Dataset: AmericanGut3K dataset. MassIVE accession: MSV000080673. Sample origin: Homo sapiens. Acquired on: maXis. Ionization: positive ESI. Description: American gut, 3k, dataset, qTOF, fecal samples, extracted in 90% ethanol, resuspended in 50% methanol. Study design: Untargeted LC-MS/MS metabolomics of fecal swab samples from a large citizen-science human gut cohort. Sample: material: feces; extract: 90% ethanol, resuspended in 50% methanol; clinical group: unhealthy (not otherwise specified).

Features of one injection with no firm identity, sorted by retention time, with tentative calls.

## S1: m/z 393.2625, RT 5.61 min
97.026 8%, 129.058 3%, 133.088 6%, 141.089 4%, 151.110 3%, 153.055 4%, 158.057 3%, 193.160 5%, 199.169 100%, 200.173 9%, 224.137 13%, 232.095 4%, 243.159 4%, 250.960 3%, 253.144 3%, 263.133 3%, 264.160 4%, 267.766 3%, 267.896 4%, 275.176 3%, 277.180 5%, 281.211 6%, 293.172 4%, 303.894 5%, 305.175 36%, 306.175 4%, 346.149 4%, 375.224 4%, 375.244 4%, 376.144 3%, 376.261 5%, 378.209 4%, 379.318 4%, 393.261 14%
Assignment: Peaks explained: 305.175 C18H25O4+, 281.211 C17H29O3+, 199.169 C12H23O2+. Ion formula probably C23H37O5+.

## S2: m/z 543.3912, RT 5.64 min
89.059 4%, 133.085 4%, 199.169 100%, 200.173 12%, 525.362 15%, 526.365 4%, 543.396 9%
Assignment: Tentative formulas, best first: C31H51N4O4+ 0.31.

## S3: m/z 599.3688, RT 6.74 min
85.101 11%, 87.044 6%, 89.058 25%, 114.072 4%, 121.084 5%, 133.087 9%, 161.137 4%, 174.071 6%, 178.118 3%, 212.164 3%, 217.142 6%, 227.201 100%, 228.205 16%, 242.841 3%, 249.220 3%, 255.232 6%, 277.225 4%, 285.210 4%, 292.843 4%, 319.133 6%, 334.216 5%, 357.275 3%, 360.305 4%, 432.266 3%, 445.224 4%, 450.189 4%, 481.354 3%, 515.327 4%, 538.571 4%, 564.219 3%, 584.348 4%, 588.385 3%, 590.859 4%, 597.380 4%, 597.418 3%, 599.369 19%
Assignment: Small ions: 87.044 C4H7O2+, 85.101 C6H13+.

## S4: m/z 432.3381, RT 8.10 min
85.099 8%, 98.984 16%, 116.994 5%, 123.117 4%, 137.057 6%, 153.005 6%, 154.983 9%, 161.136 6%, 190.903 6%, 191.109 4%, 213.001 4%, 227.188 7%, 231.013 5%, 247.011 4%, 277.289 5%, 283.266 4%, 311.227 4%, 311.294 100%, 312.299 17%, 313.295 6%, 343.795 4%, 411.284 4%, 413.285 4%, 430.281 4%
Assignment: Ion formula probably C24H47O6+. The selected precursor is its M+1 isotope peak.
